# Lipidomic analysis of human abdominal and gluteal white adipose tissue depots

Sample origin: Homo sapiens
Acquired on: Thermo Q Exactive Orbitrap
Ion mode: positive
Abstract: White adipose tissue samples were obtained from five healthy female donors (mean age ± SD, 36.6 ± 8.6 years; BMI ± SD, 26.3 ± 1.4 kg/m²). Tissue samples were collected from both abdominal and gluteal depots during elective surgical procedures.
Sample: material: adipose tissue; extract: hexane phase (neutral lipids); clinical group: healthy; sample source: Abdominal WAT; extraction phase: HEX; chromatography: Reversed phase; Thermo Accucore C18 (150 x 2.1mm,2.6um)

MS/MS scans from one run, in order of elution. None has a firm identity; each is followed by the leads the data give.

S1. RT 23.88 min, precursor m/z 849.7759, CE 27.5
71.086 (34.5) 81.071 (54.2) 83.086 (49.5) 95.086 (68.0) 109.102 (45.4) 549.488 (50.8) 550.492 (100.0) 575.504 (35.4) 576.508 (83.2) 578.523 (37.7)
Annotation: Composition C53H102NO6+; not identified further. The selected precursor is its M+1 isotope peak. (p = 0.98)

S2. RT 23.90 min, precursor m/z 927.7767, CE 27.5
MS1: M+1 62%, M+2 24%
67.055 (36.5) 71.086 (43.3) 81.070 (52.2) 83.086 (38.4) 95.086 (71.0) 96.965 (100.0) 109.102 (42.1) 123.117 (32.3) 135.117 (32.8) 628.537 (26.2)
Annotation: Composition C57H108KO6+; not identified further. Likely class: Glycerolipids. Another ion of the same compound would help confirm this. (p = 0.98)

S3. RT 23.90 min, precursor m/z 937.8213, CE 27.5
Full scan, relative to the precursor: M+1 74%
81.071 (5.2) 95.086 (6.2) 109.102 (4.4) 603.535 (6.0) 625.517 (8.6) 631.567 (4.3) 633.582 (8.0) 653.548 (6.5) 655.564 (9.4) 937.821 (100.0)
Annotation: Main product ions: 655.564 C41H76NaO4+, 653.548 C41H74NaO4+, 109.102 C8H13+, 95.086 C7H11+, 81.071 C6H9+. Likely formula C59H110O6 ([M+Na]+, ion C59H110NaO6+). (p = 0.86)

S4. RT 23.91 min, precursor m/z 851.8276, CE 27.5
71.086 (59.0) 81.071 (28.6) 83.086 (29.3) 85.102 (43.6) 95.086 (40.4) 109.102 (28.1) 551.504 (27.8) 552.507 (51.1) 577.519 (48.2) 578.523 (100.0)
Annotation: Best ion formula, uncertain: C54H108NO5+. The selected precursor is its M+1 isotope peak. (p = 0.78) The spectrum may be mixed.

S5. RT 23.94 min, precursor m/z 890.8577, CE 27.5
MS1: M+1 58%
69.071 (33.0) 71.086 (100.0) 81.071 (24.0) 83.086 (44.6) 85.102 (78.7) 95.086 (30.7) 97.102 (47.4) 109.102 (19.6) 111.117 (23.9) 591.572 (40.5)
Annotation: Fragment formulas: 97.102 C7H13+, 85.102 C6H13+, 83.086 C6H11+, 71.086 C5H11+. Best ion formula, uncertain: C57H112NO5+.

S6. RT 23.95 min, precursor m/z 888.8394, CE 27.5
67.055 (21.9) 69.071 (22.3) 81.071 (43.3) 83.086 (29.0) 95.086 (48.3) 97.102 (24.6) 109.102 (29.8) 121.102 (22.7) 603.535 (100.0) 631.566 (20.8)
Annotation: Fragments: 603.535 C39H71O4+, 95.086 C7H11+. Best ion formula, uncertain: C57H110NO5+.

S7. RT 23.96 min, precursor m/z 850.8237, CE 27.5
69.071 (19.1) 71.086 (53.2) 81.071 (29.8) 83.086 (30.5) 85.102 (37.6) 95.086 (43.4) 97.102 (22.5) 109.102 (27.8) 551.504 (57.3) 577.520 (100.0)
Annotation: Peaks explained: 551.504 C35H67O4+, 95.086 C7H11+, 71.086 C5H11+. Best ion formula, uncertain: C54H108NO5+. (p = 0.80) The spectrum may be mixed.

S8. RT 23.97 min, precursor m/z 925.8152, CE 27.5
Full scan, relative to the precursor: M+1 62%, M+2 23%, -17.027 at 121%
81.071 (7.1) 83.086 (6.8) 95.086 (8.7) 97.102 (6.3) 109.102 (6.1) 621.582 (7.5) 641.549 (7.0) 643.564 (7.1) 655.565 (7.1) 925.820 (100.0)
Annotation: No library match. No formula scored well. By mass alone: 109.102 C8H13+, 97.102 C7H13+, 95.086 C7H11+, 83.086 C6H11+, 81.071 C6H9+.

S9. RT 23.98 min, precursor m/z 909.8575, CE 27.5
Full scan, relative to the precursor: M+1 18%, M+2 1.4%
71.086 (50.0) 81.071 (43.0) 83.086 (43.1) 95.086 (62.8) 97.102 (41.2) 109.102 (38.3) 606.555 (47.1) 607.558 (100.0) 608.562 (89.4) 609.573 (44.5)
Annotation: Best ion formula, uncertain: C56H113N2O6+. Another ion of the same compound would help confirm this. (p = 0.64)

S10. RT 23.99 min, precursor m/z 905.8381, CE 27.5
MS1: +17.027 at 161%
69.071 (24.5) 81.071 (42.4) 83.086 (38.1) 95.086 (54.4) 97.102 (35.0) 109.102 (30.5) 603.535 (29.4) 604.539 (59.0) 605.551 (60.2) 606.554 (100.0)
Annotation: Composition C57H110NO6+; not identified further. The selected precursor is its M+1 isotope peak. (p = 0.98)

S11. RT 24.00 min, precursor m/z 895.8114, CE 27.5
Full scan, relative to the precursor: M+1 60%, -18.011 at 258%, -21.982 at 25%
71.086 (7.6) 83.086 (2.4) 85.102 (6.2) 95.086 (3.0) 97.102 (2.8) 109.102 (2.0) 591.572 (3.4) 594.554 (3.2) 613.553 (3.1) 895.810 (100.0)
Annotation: Best ion formula, uncertain: C57H108NaO5+.

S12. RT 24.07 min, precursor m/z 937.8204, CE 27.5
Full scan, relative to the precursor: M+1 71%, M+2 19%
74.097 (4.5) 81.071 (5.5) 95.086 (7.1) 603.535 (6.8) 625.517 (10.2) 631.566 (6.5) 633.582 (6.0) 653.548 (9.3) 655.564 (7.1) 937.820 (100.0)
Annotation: Best ion formula, uncertain: C59H110NaO6+. Likely class: Glycerolipids. A better scan would help confirm this. (p = 0.87)

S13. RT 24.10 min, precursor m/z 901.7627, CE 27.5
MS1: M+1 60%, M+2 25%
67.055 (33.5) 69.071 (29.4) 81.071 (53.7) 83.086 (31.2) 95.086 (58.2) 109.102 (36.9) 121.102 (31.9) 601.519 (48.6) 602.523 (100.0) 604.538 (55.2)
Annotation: Composition C55H106KO6+; not identified further. Another ion of the same compound would help confirm this. (p = 0.98)

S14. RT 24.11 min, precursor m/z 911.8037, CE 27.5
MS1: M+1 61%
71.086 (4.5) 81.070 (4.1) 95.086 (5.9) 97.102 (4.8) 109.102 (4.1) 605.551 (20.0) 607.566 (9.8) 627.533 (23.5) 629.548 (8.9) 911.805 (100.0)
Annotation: Peaks explained: 629.548 C39H74NaO4+, 627.533 C39H72NaO4+, 97.102 C7H13+, 95.086 C7H11+, 81.070 C6H9+, 71.086 C5H11+. Best ion formula, uncertain: C57H108NaO6+. (p = 0.59)

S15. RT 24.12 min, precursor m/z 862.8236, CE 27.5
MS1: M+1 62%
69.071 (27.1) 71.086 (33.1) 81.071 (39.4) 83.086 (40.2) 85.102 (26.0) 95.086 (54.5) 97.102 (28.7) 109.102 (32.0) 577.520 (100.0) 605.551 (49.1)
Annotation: Peaks explained: 605.551 C39H73O4+, 577.520 C37H69O4+, 95.086 C7H11+, 83.086 C6H11+. Best ion formula, uncertain: C55H108NO5+.

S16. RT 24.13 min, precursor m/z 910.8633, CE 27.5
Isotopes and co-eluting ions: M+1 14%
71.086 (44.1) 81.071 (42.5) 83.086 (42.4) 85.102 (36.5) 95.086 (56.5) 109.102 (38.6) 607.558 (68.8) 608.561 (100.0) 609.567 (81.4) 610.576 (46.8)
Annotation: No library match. No formula scored well. By mass alone: 109.102 C8H13+, 95.086 C7H11+, 83.086 C6H11+, 81.071 C6H9+, 71.086 C5H11+.

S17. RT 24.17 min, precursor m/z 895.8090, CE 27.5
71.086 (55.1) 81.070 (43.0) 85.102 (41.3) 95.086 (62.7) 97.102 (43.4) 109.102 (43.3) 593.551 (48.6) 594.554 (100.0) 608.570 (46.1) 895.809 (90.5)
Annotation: Best ion formula, uncertain: C57H108NaO5+. Another ion of the same compound would help confirm this. (p = 0.87) The spectrum may be mixed.

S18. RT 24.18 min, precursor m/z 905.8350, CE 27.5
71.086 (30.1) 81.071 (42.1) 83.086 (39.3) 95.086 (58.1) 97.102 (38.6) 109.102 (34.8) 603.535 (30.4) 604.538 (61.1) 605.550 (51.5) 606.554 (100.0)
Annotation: Composition C57H110NO6+; not identified further. The selected precursor is its M+1 isotope peak. (p = 0.98)

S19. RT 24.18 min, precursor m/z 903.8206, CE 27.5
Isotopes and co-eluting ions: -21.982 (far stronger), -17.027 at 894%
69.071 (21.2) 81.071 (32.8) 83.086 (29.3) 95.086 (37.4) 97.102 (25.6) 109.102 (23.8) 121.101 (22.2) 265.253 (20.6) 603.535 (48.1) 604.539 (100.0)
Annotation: Composition C57H108NO6+; not identified further. The selected precursor is its M+1 isotope peak. (p = 0.98)

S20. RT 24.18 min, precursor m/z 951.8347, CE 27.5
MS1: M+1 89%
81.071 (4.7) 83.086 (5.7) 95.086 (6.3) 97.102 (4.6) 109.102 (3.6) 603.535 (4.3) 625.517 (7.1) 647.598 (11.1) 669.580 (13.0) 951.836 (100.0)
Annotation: Main product ions: 669.580 C42H78NaO4+, 625.517 C39H70NaO4+, 95.086 C7H11+. Likely formula C60H112O6 ([M+Na]+, ion C60H112NaO6+). (p = 0.87)

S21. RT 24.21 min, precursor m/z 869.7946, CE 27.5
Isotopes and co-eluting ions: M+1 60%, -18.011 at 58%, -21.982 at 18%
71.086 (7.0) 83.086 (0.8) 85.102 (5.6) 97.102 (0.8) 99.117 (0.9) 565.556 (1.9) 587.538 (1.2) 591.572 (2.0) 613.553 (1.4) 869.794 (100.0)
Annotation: Assigned ions: 565.556 C37H73O3+, 85.102 C6H13+, 71.086 C5H11+. Best ion formula, uncertain: C55H106NaO5+.

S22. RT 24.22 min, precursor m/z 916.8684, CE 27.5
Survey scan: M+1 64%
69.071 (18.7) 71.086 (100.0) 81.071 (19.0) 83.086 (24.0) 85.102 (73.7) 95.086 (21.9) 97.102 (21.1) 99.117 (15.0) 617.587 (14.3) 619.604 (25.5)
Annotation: Peaks explained: 619.604 C41H79O3+, 85.102 C6H13+, 83.086 C6H11+, 71.086 C5H11+. Best ion formula, uncertain: C59H114NO5+.

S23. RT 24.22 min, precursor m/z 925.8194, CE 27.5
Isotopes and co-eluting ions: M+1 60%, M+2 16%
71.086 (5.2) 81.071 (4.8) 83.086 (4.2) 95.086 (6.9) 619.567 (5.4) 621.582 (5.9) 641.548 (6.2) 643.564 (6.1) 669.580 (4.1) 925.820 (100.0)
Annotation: Best ion formula, uncertain: C58H110NaO6+.

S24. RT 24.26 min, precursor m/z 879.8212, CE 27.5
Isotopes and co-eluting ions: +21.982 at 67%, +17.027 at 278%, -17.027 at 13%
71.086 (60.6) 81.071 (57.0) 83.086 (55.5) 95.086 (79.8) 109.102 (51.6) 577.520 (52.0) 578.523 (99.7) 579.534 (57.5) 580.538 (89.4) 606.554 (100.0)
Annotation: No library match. No formula scored well. By mass alone: 109.102 C8H13+, 95.086 C7H11+, 83.086 C6H11+, 81.071 C6H9+, 71.086 C5H11+.

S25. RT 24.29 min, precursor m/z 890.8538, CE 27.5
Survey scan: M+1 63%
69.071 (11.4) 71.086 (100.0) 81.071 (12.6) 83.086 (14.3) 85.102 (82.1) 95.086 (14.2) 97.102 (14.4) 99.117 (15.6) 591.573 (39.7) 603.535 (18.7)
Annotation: Fragments: 591.573 C39H75O3+, 85.102 C6H13+, 71.086 C5H11+. Best ion formula, uncertain: C57H112NO5+.

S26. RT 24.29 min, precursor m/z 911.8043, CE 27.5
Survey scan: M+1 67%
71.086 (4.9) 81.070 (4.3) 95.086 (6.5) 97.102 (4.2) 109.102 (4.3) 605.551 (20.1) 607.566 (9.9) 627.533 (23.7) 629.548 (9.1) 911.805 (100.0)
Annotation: Peaks explained: 629.548 C39H74NaO4+, 627.533 C39H72NaO4+. Likely formula C57H108O6 ([M+Na]+, ion C57H108NaO6+). Likely class: Glycerolipids. (p = 0.82)

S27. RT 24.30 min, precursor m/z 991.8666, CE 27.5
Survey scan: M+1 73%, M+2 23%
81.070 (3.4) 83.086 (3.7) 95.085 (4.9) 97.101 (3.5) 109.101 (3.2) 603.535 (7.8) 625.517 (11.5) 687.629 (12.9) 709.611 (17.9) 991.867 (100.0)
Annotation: Fragment formulas: 95.085 C7H11+, 83.086 C6H11+. Composition C63H116NaO6+; not identified further. (p = 0.96)

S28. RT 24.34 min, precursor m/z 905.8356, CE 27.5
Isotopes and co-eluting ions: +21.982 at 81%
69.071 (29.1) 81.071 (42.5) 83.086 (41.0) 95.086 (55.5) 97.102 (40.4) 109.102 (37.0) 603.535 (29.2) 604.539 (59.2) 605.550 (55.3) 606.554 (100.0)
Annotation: Composition C57H110NO6+; not identified further. The selected precursor is its M+1 isotope peak. (p = 0.98)

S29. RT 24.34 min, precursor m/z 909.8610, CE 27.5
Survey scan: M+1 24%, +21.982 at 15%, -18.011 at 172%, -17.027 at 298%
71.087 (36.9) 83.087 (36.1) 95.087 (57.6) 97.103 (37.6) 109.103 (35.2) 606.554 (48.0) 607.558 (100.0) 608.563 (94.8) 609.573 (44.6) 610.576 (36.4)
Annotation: Best ion formula, uncertain: C56H113N2O6+. Another ion of the same compound would help confirm this.

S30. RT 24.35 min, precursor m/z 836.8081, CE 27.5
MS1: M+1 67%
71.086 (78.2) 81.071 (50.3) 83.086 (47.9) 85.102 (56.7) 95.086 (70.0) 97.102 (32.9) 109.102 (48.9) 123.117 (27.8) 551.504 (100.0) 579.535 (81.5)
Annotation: Peaks explained: 579.535 C37H71O4+, 551.504 C35H67O4+, 71.086 C5H11+. Likely formula C53H102O5 ([M+NH4]+, ion C53H106NO5+). (p = 0.80)
